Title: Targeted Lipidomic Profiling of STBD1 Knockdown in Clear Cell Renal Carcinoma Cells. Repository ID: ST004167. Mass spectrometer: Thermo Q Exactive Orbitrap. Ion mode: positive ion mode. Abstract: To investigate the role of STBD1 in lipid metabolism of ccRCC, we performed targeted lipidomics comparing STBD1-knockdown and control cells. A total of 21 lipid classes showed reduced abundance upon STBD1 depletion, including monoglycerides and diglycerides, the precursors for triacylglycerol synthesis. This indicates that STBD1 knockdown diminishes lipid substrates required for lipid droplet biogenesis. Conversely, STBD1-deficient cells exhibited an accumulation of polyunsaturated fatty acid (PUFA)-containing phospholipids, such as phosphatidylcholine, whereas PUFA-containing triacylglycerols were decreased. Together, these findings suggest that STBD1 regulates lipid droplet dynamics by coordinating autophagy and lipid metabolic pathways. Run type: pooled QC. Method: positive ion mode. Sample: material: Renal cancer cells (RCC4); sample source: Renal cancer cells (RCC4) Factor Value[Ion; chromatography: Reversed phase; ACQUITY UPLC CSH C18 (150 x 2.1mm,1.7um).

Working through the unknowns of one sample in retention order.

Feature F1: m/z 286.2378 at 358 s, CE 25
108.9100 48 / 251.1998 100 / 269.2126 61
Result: Ion formula probably C16H32NO3+.

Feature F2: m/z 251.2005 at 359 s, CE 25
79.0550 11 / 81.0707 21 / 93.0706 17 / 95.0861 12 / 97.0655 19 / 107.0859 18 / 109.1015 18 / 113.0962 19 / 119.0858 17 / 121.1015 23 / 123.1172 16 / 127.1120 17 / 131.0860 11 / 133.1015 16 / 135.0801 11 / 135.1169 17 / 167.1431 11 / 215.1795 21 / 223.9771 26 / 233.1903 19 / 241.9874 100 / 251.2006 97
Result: Ion formula C16H27O2+; adduct and structure open.
Peaks:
  79.0550 C6H7+ (C10H20O2 lost)
  81.0707 C6H9+ (C10H18O2 lost)
  93.0706 C7H9+ (C9H18O2 lost)
  95.0861 C7H11+ (C9H16O2 lost)
  97.0655 C6H9O+ (C10H18O lost)
  107.0859 C8H11+ (C8H16O2 lost)
  109.1015 C8H13+ (C8H14O2 lost)
  113.0962 C7H13O+ (C9H14O lost)
  119.0858 C9H11+ (C7H16O2 lost)
  121.1015 C9H13+ (C7H14O2 lost)
  123.1172 C9H15+ (C7H12O2 lost)
  127.1120 C8H15O+ (C8H12O lost)
  131.0860 C10H11+ (C6H16O2 lost)
  133.1015 C10H13+ (C6H14O2 lost)
  135.0801 C9H11O+ (C7H16O lost)
  135.1169 C10H15+ (C6H12O2 lost)
  167.1431 C11H19O+ (C5H8O lost)
  215.1795 C16H23+ (2 H2O lost)
  233.1903 C16H25O+ (H2O lost)
  251.2006 precursor

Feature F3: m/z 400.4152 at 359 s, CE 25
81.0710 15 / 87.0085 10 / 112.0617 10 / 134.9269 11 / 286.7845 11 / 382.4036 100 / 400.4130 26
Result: Ion formula C25H54NO2+; adduct and structure open. This scan alone may not settle the call.

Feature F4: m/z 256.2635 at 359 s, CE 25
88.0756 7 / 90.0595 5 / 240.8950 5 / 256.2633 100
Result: Ion formula C16H34NO+; adduct and structure open.

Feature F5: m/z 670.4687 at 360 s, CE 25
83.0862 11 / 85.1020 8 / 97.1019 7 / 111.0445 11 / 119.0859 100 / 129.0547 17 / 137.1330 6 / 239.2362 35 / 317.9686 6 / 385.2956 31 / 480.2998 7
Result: Ion C40H64NO7+, likely [M+NH4]+ of C40H60O7; structure open. This scan alone may not settle the call.
Peaks:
  83.0862 C6H11+
  85.1020 C6H13+
  97.1019 C7H13+
  111.0445 C6H7O2+
  119.0859 C9H11+
  129.0547 C6H9O3+
  137.1330 C10H17+
  385.2956 C22H41O5+

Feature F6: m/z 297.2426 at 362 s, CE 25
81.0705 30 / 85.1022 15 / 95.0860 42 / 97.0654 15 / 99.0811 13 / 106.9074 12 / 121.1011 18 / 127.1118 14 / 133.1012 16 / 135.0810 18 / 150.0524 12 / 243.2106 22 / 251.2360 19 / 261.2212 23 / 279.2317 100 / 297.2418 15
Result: Ion formula C18H33O3+; adduct and structure open.

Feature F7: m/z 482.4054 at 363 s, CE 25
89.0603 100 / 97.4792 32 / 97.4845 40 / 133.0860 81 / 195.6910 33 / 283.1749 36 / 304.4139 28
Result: Ion C25H56NO7+, likely [M+NH4]+ of C25H52O7; structure open.
Chance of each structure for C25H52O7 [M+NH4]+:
  CCCCCCCCCCCCCOCCOCCOCCOCCOCCOCCO: 0.28
  CCCCCCCCCCCC(C)OCCOCCOCCOCCOCCOCCO (in silico): 0.06
  other: 0.66

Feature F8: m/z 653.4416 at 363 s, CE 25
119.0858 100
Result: Ion formula probably C40H61O7+. Another ion of the same compound would help confirm this.
Peaks:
  119.0858 C9H11+

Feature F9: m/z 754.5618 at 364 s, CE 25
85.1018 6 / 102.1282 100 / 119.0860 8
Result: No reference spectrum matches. Formula candidates: C46H76NO7+ 0.85. The first would be C46H75NO7 as [M+H]+. If C46H76NO7+: main product ions: 119.0860 C9H11+, 102.1282 C6H16N+, 85.1018 C6H13+.

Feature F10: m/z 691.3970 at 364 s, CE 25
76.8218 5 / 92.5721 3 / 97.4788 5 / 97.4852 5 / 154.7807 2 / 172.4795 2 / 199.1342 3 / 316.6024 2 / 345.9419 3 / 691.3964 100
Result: Ion formula probably C40H60KO7+. Another ion of the same compound would help confirm this.

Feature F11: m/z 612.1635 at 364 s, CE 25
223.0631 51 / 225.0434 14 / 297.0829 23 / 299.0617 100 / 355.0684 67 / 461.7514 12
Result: Reads as siloxane background ion.

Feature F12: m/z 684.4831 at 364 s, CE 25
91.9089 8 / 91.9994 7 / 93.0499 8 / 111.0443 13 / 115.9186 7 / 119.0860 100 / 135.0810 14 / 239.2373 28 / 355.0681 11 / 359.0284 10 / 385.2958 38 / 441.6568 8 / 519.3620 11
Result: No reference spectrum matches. Formula: undetermined. By mass alone: 135.0810 C9H11O+, 119.0860 C9H11+, 111.0443 C6H7O2+.

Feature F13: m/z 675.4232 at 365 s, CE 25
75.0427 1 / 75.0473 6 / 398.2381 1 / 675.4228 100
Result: Ion formula probably C40H60NaO7+. Another ion of the same compound would help confirm this.

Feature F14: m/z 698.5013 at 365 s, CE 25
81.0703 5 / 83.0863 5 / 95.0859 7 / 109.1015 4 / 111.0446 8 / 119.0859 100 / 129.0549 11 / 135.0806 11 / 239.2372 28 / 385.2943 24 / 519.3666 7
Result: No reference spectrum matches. Formula: undetermined. By mass alone: 135.0806 C9H11O+, 129.0549 C6H9O3+, 119.0859 C9H11+, 111.0446 C6H7O2+, 95.0859 C7H11+, 83.0863 C6H11+.

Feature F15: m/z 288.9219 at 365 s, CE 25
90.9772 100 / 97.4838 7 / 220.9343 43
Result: Reads as inorganic or metal-containing ion. This scan alone may not settle the call.

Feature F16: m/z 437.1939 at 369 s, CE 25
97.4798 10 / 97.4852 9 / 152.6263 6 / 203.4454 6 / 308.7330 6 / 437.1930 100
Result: Ion formula probably C24H30NaO6+. Another ion of the same compound would help confirm this.

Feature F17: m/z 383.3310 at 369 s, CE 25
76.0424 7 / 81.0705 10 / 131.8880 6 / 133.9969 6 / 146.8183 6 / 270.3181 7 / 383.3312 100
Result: Ion formula probably C27H43O+. This scan alone may not settle the call.

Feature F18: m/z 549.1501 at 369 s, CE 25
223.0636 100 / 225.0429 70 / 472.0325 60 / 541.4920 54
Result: Reads as siloxane background ion. This scan alone may not settle the call.

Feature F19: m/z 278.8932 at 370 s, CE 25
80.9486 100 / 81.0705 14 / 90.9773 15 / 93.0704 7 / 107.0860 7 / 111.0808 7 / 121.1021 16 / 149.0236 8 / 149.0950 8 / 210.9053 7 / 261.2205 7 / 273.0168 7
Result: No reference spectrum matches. Formula: undetermined. The spectrum may be mixed.

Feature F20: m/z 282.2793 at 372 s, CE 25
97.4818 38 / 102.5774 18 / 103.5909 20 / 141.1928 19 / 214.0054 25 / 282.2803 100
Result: Ion formula C18H36NO+; adduct and structure open. This scan alone may not settle the call.

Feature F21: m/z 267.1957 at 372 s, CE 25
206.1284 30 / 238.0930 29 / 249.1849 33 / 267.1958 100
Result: Ion formula probably C16H27O3+.

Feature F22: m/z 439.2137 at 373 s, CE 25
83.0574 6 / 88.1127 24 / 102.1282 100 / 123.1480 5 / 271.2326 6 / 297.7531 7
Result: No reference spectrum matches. Formula: undetermined. By mass alone: 102.1282 C6H16N+, 88.1127 C5H14N+.
